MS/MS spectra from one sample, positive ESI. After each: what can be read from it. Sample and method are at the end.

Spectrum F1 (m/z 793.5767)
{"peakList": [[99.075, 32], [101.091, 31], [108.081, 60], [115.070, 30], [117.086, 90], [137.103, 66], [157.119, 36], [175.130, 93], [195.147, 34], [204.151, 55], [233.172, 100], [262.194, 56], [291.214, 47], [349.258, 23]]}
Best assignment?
Composition C44H83NaO8P+; not identified further. This ion alone may not settle the call. Some main peaks are unassigned, so the spectrum may be mixed. Observed at 6.3 min.

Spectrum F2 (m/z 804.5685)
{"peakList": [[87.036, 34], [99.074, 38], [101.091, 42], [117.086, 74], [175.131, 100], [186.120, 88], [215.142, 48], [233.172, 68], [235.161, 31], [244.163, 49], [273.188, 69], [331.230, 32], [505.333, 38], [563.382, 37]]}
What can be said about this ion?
Ion formula probably C45H79N3O7P+. This ion alone may not settle the call. Observed at 6.3 min.
Peaks: 175.131 C9H19O3+ | 215.142 C15H19O+ | 244.163 C11H22N3O3+ | 505.333 C25H50N2O6P+

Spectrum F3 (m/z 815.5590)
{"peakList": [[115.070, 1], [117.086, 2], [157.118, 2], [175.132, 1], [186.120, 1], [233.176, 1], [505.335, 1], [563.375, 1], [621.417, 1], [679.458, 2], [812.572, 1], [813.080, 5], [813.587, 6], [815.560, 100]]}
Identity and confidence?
Ion formula probably C46H81NaO8P+. This ion alone may not settle the call. Observed at 6.3 min.

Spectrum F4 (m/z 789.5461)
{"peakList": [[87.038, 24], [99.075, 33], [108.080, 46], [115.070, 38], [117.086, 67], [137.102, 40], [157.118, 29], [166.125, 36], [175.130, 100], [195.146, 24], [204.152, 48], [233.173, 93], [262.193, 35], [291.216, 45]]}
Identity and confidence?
Ion formula probably C46H78O8P+. This ion alone may not settle the call. Some main peaks are unassigned, so the spectrum may be mixed. Observed at 6.4 min.

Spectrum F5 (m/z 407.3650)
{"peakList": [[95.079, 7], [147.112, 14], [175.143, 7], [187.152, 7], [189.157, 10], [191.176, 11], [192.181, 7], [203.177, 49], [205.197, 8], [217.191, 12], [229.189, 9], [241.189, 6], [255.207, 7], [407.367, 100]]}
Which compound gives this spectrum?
Ion formula probably C30H47+. Observed at 6.4 min.

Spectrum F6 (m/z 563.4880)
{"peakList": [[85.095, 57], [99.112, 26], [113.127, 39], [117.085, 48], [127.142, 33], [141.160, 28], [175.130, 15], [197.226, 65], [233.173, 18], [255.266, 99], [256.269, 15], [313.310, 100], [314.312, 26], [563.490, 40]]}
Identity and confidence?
C32H67O7+; most likely C32H66O7 as [M+H]+. No structure assigned. Observed at 6.4 min.

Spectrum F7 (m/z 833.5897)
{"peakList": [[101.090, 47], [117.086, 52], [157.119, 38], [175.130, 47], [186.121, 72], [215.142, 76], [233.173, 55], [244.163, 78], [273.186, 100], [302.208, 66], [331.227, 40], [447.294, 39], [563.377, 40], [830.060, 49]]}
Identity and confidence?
Ion formula probably C48H83NO8P+. The selected precursor is its M+1 isotope peak. Observed at 6.5 min.

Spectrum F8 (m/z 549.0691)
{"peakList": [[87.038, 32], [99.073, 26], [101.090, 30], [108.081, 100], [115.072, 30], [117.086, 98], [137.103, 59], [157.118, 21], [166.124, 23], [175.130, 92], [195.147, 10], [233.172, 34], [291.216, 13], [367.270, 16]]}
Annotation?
Fragments with one fitting formula: 166.124 C10H16NO+, 108.081 C7H10N+. Observed at 6.5 min.

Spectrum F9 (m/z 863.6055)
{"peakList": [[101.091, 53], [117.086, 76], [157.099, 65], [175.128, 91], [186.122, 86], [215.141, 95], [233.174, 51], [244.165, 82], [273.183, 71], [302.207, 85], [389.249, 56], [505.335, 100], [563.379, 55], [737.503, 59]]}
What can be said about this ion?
Unassigned. Observed at 6.5 min.

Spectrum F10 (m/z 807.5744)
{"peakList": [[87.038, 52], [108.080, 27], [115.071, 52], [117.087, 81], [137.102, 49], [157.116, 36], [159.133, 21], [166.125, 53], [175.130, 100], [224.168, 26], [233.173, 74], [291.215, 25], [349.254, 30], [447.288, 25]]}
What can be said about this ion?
Ion formula probably C46H81NO8P+. The selected precursor is its M+1 isotope peak. Observed at 6.5 min.

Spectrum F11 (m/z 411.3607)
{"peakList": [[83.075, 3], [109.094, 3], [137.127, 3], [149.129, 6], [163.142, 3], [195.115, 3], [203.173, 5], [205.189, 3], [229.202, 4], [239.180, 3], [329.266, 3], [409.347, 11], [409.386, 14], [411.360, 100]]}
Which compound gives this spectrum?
Ion formula probably C29H47O+. A better scan would help confirm this. Observed at 6.6 min.

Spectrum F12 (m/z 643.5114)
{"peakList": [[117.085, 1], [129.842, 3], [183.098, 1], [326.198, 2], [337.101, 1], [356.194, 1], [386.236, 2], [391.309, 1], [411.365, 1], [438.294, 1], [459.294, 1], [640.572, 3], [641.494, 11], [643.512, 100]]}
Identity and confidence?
Ion formula probably C36H69N2O7+. The selected precursor is its M+2 isotope peak. Observed at 6.6 min.

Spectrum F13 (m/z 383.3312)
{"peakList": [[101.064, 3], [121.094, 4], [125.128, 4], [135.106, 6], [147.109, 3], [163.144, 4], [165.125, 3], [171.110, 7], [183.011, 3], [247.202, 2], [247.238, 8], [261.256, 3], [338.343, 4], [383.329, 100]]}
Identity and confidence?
Ion formula probably C27H43O+. A better scan would help confirm this. Observed at 6.6 min.

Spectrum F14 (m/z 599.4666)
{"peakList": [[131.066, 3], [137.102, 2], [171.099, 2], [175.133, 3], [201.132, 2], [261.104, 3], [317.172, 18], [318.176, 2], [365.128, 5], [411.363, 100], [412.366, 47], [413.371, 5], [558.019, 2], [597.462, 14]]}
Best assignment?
C38H63O5+; most likely C38H62O5 as [M+H]+. No structure assigned. Observed at 6.6 min.
Ranked candidates for C38H62O5 [M+H]+: CCC(CCC(C)C1CCC2C3C(=O)C=C4CC(OC(=O)CCCCCCCC(=O)O)CCC4(C)C3CCC12C)C(C)C (in silico) (0.15) | other (0.85)
Peaks: 317.172 C19H25O4+ | 411.363 C29H47O+

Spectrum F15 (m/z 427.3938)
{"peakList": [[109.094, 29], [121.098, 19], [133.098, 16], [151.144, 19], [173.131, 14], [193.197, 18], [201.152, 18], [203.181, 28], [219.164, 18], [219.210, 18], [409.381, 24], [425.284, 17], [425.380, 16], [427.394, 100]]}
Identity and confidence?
Ion formula probably C30H51O+. Observed at 6.6 min.

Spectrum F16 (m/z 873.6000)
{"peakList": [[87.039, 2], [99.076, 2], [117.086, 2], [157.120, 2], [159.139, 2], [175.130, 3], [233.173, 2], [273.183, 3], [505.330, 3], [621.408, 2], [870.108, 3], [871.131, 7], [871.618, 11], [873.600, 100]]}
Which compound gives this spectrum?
No confident match or formula. Observed at 6.6 min.

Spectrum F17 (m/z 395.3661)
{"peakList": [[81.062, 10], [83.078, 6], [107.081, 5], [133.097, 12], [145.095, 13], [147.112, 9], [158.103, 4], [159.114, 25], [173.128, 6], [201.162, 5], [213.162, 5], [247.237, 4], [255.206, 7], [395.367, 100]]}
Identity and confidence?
Ion formula probably C29H47+. A better scan would help confirm this. Observed at 6.7 min.

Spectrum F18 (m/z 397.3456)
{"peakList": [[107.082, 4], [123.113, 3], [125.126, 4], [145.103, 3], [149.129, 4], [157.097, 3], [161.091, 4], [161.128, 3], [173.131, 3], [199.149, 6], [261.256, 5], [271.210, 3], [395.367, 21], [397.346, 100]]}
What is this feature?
Ion formula probably C28H45O+. Observed at 6.8 min.

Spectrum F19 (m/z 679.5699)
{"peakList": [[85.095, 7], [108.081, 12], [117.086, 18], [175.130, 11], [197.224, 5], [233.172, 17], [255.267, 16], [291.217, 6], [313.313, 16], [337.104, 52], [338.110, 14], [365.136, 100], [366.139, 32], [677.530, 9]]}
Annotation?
Ion formula probably C38H79O9+. Observed at 6.8 min.

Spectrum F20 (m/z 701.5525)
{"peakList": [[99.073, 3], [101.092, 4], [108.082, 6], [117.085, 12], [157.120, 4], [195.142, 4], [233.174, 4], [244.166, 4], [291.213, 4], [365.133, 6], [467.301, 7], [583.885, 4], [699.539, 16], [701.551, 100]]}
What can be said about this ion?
Ion formula probably C38H78NaO9+. This ion alone may not settle the call. Observed at 6.8 min.

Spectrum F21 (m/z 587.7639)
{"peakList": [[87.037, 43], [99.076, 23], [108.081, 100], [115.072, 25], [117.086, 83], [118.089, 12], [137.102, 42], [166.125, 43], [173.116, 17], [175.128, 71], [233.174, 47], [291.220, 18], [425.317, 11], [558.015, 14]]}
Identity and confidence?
Fragments with one fitting formula: 108.081 C7H10N+. Observed at 6.8 min.

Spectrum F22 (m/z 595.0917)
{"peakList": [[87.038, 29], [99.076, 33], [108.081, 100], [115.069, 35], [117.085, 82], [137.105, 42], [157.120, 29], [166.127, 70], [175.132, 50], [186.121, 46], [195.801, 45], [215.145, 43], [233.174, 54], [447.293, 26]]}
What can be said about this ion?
Fragments with one fitting formula: 108.081 C7H10N+. Observed at 6.9 min.

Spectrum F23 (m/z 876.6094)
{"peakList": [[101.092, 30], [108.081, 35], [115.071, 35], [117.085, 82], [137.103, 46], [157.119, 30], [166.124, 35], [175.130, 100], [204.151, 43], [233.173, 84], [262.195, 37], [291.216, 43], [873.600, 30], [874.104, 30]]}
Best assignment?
Ion formula probably C48H88NNaO9P+. This ion alone may not settle the call. Some main peaks are unassigned, so the spectrum may be mixed. Observed at 6.9 min.

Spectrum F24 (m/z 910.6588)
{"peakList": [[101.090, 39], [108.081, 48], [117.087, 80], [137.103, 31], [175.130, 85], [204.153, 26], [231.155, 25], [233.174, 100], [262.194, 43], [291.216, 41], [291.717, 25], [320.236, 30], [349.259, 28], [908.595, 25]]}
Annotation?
Fragments with one fitting formula: 108.081 C7H10N+. Observed at 6.9 min.

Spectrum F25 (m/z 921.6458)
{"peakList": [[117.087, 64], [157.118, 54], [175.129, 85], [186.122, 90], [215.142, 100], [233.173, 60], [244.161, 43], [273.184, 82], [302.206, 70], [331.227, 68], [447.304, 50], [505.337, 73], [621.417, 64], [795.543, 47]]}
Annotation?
Not annotated. Observed at 6.9 min.

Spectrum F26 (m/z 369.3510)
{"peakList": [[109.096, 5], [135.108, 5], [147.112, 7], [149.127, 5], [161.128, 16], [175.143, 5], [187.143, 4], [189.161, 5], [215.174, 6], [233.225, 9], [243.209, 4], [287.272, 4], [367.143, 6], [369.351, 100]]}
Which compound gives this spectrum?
Ion formula probably C27H45+. Observed at 7.0 min.

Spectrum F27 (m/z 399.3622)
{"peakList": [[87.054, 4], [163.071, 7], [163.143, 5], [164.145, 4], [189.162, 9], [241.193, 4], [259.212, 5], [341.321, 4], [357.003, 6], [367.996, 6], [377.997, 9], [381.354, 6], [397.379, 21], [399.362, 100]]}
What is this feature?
Ion formula probably C28H47O+. Observed at 7.0 min.

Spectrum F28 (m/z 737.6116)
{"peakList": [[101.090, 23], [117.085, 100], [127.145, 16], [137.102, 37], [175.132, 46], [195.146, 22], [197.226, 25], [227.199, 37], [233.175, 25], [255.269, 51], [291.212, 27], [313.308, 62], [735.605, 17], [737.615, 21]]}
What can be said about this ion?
Ion formula probably C41H85O10+. A better scan would help confirm this. Observed at 7.0 min.

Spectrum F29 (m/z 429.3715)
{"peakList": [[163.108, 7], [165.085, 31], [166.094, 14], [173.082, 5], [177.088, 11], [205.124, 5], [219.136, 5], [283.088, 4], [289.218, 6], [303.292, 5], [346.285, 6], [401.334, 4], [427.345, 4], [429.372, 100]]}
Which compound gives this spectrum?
Ion formula probably C29H49O2+. Observed at 7.0 min.

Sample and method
Species: Homo sapiens
Instrument: maXis
Material: skin
Clinical group: healthy
Title: DrugMetabolism
Keywords: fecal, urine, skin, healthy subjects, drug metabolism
